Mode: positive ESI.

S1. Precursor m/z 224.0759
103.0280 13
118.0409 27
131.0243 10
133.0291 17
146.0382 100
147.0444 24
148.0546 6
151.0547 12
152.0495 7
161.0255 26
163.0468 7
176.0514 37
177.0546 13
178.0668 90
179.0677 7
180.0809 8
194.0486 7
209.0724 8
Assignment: Unassigned. Observed at 0.3 min.

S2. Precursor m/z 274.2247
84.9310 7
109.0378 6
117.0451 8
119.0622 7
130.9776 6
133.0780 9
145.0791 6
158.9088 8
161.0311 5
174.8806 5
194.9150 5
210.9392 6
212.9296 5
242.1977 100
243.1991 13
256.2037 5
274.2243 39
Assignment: Mass differences fit CH4O to 242.1977. Observed at 0.9 min.

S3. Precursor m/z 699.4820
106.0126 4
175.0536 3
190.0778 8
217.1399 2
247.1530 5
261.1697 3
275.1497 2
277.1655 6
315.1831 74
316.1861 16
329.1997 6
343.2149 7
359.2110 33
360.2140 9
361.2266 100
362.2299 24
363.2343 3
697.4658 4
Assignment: No annotation. Observed at 3.6 min.

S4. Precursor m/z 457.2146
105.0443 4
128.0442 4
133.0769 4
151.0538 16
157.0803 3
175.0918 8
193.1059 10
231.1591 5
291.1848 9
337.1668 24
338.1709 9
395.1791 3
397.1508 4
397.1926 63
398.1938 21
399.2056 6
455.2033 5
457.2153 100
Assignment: Mass differences fit C2H4O2 to 397.1926. By mass alone: 105.0443 C6H5N2+. Observed at 4.6 min.

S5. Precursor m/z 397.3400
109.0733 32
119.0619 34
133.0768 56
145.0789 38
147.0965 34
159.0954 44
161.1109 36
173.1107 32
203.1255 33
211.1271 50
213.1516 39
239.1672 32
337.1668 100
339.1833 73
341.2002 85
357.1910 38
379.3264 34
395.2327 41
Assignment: Unassigned. Observed at 4.9 min.

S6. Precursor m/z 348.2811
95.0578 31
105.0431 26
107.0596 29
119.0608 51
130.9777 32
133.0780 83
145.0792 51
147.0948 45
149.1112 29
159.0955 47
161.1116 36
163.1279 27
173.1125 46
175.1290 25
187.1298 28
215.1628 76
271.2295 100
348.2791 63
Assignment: By mass alone: 119.0608 C7H7N2+. Observed at 5.3 min.

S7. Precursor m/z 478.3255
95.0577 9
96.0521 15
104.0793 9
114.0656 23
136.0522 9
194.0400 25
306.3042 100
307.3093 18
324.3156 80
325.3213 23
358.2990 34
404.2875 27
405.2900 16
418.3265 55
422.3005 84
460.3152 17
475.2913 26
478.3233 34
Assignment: Mass differences fit H2O to 460.3152. By mass alone: 114.0656 C4H8N3O+. Observed at 6.1 min.

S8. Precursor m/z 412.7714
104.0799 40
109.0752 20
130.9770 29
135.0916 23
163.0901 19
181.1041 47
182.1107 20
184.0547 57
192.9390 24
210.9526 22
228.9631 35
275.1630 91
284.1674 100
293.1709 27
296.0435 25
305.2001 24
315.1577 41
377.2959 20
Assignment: By mass alone: 135.0916 C8H11N2+. Observed at 6.4 min.

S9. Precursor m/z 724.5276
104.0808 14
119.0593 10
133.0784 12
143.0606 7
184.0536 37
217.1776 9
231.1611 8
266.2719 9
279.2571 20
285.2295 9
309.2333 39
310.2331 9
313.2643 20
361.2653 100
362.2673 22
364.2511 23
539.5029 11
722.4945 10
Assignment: Best ion formula, uncertain: C41H75NO7P+. A better scan would help confirm this. Confidence 0.84. Observed at 8.4 min.
Fragment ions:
  539.5029 = C34H67O4+

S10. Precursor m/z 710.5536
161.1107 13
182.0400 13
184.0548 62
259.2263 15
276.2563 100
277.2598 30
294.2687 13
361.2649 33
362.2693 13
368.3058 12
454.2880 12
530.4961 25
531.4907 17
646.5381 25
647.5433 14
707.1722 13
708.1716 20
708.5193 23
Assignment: Unknown. Observed at 9.3 min.

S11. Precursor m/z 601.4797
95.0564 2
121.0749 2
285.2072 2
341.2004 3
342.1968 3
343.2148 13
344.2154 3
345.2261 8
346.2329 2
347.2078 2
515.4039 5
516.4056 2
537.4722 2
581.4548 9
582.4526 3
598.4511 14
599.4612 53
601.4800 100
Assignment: Ranked ion formulas (unconfirmed): C33H65N2O7+ (score 0.11, explains 34%). Observed at 9.7 min.

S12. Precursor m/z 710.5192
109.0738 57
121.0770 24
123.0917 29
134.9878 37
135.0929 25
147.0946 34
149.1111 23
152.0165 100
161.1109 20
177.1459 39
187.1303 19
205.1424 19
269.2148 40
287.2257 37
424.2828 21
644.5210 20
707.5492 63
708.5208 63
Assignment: By mass alone: 123.0917 C7H11N2+. Observed at 10.4 min.

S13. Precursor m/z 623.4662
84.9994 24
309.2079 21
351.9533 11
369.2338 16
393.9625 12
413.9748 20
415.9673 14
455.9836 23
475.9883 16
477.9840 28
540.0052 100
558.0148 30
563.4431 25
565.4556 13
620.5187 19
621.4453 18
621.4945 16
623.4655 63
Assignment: Mass differences fit C2H4O2 to 563.4431. Observed at 10.5 min.

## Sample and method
Organism or sample type: Sarcophyton glaucum
Mass spectrometer: maXis
Strain: S. glaucum clade F
Extract: dichloromethane-methanol (1:1)
Setting: Neco Channel
Material: soft coral crude extract
Method: C18 reverse phase, ESI positive, maXis
Latitude and longitude as deposited: 7.21 N, 134.38 E
Study: Sarcophyton coral samples from Palau
